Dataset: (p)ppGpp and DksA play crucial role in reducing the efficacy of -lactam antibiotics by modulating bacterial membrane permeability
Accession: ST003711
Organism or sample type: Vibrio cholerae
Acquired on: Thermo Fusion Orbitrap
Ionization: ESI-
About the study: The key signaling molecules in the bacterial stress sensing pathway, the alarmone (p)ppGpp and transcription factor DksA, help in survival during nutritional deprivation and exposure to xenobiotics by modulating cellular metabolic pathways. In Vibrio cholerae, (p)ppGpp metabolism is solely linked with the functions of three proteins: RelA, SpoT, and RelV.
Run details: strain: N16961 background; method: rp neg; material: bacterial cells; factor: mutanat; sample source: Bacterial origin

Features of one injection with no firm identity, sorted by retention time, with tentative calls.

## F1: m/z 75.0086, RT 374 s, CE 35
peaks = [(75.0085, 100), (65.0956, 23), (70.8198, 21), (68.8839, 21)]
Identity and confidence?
The ion is C2H3O3-. A better scan would help confirm this.

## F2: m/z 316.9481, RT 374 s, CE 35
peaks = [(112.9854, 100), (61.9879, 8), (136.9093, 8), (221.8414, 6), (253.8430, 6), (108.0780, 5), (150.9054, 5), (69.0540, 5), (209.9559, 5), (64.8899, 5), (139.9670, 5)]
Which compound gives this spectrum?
Likely inorganic or metal-containing ion.

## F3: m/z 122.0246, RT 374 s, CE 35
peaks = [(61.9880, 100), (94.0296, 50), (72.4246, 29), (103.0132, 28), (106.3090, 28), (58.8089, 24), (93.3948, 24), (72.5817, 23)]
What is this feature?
Best ion formula, uncertain: C6H4NO2-. A better scan would help confirm this. Much of the strong signal is not assigned to this ion.

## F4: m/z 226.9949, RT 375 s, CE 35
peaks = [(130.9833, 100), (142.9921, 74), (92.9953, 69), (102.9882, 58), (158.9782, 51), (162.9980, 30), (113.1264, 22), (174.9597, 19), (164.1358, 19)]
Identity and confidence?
Best ion formula, uncertain: C5H2F7O2-. The call may need more than this one scan. Much of the strong signal is not assigned to this ion.

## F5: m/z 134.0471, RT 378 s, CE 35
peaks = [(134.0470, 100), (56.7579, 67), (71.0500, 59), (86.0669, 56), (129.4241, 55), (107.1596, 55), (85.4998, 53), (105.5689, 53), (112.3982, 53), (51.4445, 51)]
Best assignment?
Best ion formula, uncertain: C5H4N5-. A better scan would help confirm this. Much of the strong signal is not assigned to this ion.

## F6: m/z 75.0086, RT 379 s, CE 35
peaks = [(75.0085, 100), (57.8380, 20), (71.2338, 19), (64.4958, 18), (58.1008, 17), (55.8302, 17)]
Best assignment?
The ion is C2H3O3-. A better scan would help confirm this.

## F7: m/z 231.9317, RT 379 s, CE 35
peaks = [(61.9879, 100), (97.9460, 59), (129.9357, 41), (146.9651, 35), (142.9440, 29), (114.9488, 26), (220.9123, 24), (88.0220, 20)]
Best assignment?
Likely inorganic or metal-containing ion.

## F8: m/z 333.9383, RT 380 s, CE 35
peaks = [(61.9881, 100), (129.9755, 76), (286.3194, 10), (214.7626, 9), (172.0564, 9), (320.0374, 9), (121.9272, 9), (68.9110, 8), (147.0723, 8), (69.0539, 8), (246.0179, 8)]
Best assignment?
Likely salt cluster ion: C4NO7F6Na2-. A better scan would help confirm this.

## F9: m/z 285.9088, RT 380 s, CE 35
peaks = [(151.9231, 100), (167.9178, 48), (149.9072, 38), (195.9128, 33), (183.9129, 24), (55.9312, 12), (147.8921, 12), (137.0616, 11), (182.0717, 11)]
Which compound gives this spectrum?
Likely inorganic or metal-containing ion.

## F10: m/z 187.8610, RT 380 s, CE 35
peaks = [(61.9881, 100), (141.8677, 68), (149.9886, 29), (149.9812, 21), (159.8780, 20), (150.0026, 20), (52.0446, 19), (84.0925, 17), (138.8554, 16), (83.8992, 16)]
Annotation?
Likely inorganic or metal-containing ion. A better scan would help confirm this.

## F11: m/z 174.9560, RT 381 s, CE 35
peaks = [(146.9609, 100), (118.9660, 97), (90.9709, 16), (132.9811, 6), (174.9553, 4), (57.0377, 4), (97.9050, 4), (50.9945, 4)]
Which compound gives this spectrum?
Likely calcium adduct ion: CaC3H3O6-.

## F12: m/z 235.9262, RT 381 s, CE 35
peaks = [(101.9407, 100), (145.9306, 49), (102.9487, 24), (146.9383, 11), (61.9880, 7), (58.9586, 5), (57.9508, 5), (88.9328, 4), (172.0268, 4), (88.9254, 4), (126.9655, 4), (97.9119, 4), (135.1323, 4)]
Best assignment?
Likely inorganic or metal-containing ion.

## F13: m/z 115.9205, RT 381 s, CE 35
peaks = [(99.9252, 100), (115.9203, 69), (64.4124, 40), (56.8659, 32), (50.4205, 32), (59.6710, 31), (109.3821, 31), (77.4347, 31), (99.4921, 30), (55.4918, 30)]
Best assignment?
Likely inorganic or metal-containing ion. A better scan would help confirm this.

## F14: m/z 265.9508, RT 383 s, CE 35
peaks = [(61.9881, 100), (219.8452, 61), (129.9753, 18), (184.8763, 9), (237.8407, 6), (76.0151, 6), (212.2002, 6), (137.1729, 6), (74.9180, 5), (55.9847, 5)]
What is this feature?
Likely salt cluster ion: C3H3NO9Na3-.

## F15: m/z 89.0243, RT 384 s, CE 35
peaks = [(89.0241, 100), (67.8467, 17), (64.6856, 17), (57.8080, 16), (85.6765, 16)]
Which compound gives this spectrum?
The ion is C3H5O3-. A better scan would help confirm this.

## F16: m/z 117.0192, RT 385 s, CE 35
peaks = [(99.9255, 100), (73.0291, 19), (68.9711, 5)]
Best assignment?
The ion is C4H5O4-. A better scan would help confirm this. Much of the strong signal is not assigned to this ion. The spectrum may be mixed.

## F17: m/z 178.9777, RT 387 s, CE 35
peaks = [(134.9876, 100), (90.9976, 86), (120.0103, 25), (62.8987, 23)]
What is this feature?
Likely inorganic or metal-containing ion. A better scan would help confirm this.

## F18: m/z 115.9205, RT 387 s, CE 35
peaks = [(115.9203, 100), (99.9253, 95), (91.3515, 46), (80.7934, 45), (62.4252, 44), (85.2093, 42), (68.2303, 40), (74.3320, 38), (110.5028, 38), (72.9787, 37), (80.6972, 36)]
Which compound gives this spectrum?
Likely inorganic or metal-containing ion. A better scan would help confirm this.

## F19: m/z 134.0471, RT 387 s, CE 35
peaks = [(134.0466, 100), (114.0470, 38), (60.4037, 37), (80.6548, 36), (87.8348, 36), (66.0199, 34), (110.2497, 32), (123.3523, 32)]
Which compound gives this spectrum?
Best ion formula, uncertain: C5H4N5-. A better scan would help confirm this. Much of the strong signal is not assigned to this ion.
